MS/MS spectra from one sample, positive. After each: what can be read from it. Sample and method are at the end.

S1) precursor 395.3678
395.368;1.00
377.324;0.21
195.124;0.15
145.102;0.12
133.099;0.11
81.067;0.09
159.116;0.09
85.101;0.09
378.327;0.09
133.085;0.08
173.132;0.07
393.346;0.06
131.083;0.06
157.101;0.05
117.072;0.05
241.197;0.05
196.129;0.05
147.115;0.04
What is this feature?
The ion is C29H47+. This scan alone may not settle the call. It comes off at 6.8 min.

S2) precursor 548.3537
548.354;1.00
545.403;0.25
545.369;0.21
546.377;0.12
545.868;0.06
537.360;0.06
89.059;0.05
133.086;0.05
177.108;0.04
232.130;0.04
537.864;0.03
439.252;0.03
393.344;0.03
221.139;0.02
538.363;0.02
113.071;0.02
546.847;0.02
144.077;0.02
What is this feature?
Small ions: 144.077 C5H10N3O2+, 133.086 C6H13O3+, 113.071 C5H9N2O+. Often a marker: 133.086 (polyethylene glycol unit); isomers are possible. No confident formula. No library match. It comes off at 6.9 min.

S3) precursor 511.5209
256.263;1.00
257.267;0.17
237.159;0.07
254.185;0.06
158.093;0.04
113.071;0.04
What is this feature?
Possibly a dimer of the ion at 256.263. Formula candidates: C32H67N2O2+ (score 0.50, explains 45%). The first would be C32H66N2O2 as [M+H]+. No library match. It comes off at 6.9 min.

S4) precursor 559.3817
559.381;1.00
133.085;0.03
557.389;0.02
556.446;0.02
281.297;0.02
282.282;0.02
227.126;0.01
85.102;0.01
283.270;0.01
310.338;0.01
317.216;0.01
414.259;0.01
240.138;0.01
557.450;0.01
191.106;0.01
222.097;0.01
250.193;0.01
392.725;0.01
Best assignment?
Tentative composition C28H56NaO9+. This scan alone may not settle the call. It comes off at 6.8 min.

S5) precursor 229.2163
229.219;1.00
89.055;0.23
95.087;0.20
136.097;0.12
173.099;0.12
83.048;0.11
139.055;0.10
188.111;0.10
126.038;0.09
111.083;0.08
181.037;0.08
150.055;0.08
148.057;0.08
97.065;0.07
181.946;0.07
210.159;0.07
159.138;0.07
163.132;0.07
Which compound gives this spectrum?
Small ions: 159.138 C9H19O2+. No confident formula. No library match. It comes off at 6.8 min.

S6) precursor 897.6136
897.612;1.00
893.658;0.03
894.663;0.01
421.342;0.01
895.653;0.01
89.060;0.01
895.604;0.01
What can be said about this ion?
Tentative composition C44H90NaO16+. Another ion of the same compound would help confirm this. It comes off at 6.9 min.

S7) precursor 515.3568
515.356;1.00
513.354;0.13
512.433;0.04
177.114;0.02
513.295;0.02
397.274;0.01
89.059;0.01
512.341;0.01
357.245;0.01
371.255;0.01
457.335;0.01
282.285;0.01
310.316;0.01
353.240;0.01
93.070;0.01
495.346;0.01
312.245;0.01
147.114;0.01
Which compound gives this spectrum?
Tentative composition C26H52NaO8+. This scan alone may not settle the call. It comes off at 6.8 min.

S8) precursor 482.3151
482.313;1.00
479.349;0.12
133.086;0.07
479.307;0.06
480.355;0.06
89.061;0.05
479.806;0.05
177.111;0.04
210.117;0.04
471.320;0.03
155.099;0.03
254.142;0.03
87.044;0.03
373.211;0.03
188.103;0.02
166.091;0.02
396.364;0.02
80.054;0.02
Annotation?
Small ions: 133.086 C6H13O3+, 87.044 C4H7O2+. Often a marker: 133.086 (polyethylene glycol unit); isomers are possible. No confident formula. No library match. It comes off at 6.9 min.

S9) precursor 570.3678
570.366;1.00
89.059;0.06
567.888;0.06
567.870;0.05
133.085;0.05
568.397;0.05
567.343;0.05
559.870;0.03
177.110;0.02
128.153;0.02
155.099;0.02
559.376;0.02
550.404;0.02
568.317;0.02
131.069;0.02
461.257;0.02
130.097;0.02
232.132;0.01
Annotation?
Small ions: 130.097 C5H12N3O+, 89.059 C4H9O2+. Often a marker: 89.059 (polyethylene glycol unit); isomers are possible. No confident formula. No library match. It comes off at 6.9 min.

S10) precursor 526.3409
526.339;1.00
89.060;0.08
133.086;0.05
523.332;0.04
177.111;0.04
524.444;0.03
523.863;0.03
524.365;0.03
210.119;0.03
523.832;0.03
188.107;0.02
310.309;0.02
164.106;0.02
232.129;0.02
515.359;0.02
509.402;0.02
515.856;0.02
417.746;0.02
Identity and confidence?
Small ions: 133.086 C6H13O3+, 89.060 C4H9O2+. Often a marker: 133.086 (polyethylene glycol unit), 89.060 (polyethylene glycol unit); isomers are possible. No confident formula. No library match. It comes off at 6.9 min.

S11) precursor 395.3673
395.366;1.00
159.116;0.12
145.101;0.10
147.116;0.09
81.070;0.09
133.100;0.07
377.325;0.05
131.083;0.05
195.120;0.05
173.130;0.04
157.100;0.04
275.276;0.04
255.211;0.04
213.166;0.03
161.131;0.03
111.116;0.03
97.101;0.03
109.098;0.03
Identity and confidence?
The ion is C29H47+. This scan alone may not settle the call. (p = 0.93). It comes off at 6.9 min.
Peaks: 81.070 C6H9+ | 97.101 C7H13+ | 111.116 C8H15+ | 145.101 C11H13+ | 147.116 C11H15+ | 157.100 C12H13+ | 159.116 C12H15+ | 255.211 C19H27+ | 395.366 C29H47+ (precursor)

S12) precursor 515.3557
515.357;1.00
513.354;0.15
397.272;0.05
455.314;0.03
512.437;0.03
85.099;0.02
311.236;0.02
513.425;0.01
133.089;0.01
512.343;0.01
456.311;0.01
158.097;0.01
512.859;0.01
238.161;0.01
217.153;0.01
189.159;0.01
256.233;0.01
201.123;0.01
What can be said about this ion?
Tentative composition C26H52NaO8+. This scan alone may not settle the call. It comes off at 6.8 min.

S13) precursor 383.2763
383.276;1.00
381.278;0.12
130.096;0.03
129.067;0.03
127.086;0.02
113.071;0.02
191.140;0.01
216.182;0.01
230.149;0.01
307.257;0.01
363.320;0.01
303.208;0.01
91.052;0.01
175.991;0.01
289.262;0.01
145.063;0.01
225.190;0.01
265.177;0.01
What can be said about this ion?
Small ions: 113.071 C5H9N2O+. No confident formula. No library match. It comes off at 6.8 min.

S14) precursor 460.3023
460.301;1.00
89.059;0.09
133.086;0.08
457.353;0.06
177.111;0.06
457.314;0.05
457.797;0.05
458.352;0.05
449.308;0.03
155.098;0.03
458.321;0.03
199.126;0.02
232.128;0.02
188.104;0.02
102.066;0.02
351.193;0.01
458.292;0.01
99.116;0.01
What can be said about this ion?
Small ions: 133.086 C6H13O3+, 102.066 C3H8N3O+, 99.116 C7H15+, 89.059 C4H9O2+. Often a marker: 133.086 (polyethylene glycol unit), 89.059 (polyethylene glycol unit); isomers are possible. No confident formula. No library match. It comes off at 6.9 min.

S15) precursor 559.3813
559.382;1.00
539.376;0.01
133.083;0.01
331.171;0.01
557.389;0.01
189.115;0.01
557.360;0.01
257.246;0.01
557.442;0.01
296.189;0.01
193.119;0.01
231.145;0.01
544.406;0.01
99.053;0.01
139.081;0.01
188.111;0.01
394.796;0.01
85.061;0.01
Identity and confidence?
Tentative composition C28H56NaO9+. This scan alone may not settle the call. It comes off at 6.8 min.

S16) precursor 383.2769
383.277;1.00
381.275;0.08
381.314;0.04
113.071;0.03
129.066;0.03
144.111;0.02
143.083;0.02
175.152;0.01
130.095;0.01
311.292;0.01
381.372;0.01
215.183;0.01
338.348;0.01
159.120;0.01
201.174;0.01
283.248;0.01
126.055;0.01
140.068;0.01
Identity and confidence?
Small ions: 129.066 C5H9N2O2+, 126.055 C6H8NO2+, 113.071 C5H9N2O+. No confident formula. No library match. It comes off at 6.8 min.

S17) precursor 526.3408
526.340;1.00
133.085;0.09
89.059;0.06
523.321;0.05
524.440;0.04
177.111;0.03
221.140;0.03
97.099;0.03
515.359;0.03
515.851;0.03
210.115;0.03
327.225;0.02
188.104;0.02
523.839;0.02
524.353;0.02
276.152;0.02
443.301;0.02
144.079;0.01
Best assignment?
Small ions: 89.059 C4H9O2+. Often a marker: 89.059 (polyethylene glycol unit); isomers are possible. No confident formula. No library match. It comes off at 6.9 min.

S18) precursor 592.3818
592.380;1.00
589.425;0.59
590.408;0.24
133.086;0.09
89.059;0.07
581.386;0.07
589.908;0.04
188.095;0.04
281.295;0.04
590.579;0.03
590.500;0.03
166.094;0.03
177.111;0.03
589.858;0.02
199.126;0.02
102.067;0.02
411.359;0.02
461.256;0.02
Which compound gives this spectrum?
Small ions: 133.086 C6H13O3+, 89.059 C4H9O2+. Often a marker: 133.086 (polyethylene glycol unit); isomers are possible. No confident formula. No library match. It comes off at 6.9 min.

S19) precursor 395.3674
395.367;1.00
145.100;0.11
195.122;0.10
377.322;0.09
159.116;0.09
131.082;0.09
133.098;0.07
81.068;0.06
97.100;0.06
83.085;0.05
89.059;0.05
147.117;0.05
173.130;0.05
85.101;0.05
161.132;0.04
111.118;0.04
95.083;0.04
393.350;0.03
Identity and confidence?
The ion is C29H47+. This scan alone may not settle the call. It comes off at 6.9 min.

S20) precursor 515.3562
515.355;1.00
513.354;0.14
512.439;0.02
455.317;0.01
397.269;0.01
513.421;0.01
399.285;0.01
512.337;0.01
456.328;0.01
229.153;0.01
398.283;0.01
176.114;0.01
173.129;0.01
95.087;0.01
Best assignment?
Tentative composition C26H52NaO8+. This scan alone may not settle the call. It comes off at 6.8 min.

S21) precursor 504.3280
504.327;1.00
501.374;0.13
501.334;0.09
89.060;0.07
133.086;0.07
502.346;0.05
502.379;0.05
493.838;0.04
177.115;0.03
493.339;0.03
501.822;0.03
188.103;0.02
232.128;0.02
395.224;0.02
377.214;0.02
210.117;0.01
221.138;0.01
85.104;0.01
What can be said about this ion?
Small ions: 133.086 C6H13O3+, 89.060 C4H9O2+. Often a marker: 133.086 (polyethylene glycol unit), 89.060 (polyethylene glycol unit); isomers are possible. No confident formula. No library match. It comes off at 6.9 min.

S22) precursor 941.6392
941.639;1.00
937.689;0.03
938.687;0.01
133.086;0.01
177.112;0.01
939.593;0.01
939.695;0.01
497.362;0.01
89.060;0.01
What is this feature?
Small ions: 133.086 C6H13O3+, 89.060 C4H9O2+. Often a marker: 133.086 (polyethylene glycol unit), 89.060 (polyethylene glycol unit); isomers are possible. No confident formula. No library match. It comes off at 6.9 min.

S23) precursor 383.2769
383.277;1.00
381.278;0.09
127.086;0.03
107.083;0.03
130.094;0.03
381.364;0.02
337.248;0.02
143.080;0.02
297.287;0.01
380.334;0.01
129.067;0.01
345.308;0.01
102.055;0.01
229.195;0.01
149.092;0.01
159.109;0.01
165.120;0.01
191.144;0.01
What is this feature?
Small ions: 149.092 C5H13N2O3+, 127.086 C6H11N2O+, 102.055 C4H8NO2+. No confident formula. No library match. It comes off at 6.8 min.

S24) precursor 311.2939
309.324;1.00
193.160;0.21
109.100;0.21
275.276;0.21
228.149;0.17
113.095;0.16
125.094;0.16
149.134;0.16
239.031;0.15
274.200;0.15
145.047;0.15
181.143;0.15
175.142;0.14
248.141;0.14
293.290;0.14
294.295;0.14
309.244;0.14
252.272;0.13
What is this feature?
Tentative composition C20H39O2+. It comes off at 6.9 min.

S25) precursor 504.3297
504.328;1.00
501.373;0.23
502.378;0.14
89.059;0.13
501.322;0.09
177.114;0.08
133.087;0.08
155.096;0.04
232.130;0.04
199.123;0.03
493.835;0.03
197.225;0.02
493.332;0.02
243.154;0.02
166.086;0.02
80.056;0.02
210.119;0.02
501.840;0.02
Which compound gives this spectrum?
Small ions: 89.059 C4H9O2+. Often a marker: 89.059 (polyethylene glycol unit); isomers are possible. No confident formula. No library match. It comes off at 6.9 min.
